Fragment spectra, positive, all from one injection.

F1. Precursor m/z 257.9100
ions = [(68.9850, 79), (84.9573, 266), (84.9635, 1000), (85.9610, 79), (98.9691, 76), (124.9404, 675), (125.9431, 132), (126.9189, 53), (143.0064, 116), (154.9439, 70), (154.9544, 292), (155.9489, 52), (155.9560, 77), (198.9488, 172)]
Reads as inorganic or metal-containing ion. (p = 0.65). Eluted at 0.4 min.

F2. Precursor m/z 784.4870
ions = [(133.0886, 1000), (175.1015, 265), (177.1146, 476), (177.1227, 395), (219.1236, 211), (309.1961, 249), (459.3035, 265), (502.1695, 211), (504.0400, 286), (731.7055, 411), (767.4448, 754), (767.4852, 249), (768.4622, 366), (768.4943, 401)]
Best ion formula, uncertain: C34H74NO18+. This scan alone may not settle the call. Eluted at 5.0 min.

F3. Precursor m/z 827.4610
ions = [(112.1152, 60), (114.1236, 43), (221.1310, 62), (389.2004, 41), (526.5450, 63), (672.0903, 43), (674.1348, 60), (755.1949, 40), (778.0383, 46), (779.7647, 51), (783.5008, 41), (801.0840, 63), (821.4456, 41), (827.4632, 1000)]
Best ion formula, uncertain: C37H72NaO18+. This ion alone may not settle the call. Eluted at 6.4 min.

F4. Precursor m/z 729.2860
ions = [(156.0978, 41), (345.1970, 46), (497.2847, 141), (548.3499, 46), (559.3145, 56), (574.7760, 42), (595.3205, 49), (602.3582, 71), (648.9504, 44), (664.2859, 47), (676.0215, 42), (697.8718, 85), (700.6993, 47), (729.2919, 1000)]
Ion formula C32H50NaO17+; adduct and structure open. This ion alone may not settle the call. Eluted at 7.7 min.

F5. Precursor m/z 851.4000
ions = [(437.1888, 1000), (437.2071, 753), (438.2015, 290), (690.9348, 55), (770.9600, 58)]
Best ion formula, uncertain: C38H63N2O19+. This ion alone may not settle the call. (p = 0.52). Eluted at 8.2 min.

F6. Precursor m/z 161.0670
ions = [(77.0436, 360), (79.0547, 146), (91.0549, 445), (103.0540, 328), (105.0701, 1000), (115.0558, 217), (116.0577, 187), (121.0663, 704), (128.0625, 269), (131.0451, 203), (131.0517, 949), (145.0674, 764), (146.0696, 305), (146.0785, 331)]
Best ion formula, uncertain: C4H9N4O3+. This ion alone may not settle the call. Some main peaks are unassigned, so the spectrum may be mixed. Eluted at 8.8 min.

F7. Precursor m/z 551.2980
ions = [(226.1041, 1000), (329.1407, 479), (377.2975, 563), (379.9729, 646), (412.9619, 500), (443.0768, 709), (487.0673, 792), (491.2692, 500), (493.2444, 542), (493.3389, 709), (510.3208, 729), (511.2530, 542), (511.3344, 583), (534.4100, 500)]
Best ion formula, uncertain: C31H44NaO7+. This ion alone may not settle the call. Eluted at 9.6 min.

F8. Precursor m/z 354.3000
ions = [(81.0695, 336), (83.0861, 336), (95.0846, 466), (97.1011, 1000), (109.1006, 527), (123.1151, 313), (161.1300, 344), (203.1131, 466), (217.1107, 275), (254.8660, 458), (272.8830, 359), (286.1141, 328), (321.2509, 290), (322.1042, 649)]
Best ion formula, uncertain: C21H40NO3+. Eluted at 9.6 min.

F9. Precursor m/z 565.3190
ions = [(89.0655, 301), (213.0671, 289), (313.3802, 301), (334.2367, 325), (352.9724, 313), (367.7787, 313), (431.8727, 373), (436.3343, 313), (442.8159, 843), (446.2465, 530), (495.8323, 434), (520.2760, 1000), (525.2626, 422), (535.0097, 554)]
Best ion formula, uncertain: C32H46NaO7+. This ion alone may not settle the call. Eluted at 10.1 min.

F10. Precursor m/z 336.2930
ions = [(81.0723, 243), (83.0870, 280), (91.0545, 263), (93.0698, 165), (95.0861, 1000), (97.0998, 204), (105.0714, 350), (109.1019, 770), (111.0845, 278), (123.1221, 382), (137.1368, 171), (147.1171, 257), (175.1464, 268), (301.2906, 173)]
Best ion formula, uncertain: C21H38NO2+. This scan alone may not settle the call. (p = 0.84). Eluted at 10.5 min.
Peaks:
  83.0870: C6H11+
  91.0545: C7H7+
  93.0698: C7H9+
  95.0861: C7H11+
  97.0998: C7H13+
  105.0714: C8H9+
  109.1019: C8H13+
  147.1171: C11H15+
  175.1464: C13H19+

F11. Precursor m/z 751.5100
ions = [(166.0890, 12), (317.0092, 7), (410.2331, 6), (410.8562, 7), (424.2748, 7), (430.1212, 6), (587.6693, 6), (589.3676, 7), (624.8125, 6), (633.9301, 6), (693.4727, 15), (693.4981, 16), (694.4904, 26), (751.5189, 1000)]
Best ion formula, uncertain: C37H76NaO13+. This ion alone may not settle the call. Eluted at 10.6 min.

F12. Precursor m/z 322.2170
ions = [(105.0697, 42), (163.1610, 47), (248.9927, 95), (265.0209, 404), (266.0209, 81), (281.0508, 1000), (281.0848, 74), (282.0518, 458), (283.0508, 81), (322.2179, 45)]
Reads as siloxane background ion. (p = 0.95). Eluted at 11.0 min.

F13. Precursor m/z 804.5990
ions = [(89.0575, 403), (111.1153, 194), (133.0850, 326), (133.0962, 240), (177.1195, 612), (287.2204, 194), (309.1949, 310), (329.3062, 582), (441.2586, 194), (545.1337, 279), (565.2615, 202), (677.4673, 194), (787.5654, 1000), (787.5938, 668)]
Ion formula C40H86NO14+; adduct and structure open. This scan alone may not settle the call. Eluted at 11.5 min.

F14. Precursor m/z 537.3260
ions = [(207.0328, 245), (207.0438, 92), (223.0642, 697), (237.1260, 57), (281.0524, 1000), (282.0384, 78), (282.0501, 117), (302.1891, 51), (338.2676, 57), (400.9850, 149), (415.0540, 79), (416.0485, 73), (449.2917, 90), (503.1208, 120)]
Reads as siloxane background ion. This scan alone may not settle the call. (p = 0.93). Eluted at 13.1 min.

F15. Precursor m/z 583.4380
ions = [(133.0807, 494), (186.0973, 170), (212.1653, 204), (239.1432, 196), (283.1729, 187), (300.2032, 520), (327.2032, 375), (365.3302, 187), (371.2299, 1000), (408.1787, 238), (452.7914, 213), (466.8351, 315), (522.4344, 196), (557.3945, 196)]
[M+H]+ of C30H62O10; a weak lead is Polidocanol, CCCCCCCCCCCCOCCOCCOCCOCCOCCOCCOCCOCCOCCO or something close to it. Eluted at 13.6 min.

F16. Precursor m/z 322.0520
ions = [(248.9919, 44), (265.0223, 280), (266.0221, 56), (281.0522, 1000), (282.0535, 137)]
Reads as siloxane background ion. (p = 0.95). Eluted at 14.6 min.

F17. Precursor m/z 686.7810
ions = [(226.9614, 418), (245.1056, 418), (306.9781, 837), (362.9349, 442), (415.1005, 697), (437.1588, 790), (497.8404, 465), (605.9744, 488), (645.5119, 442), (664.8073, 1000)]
Reads as inorganic or metal-containing ion. (p = 0.65). Eluted at 16.5 min.

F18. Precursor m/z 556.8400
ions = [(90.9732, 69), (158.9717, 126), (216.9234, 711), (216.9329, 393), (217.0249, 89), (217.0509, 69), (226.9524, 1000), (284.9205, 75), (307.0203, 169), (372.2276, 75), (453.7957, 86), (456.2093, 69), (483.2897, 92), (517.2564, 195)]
Reads as inorganic or metal-containing ion. (p = 0.65). Eluted at 16.5 min.

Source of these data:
Source given for the study: cover crops
Preparation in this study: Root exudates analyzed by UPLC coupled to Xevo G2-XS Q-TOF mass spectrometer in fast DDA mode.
Material: root exudate
Data set: CoverCrop RootExudates LCMS/MS DDA
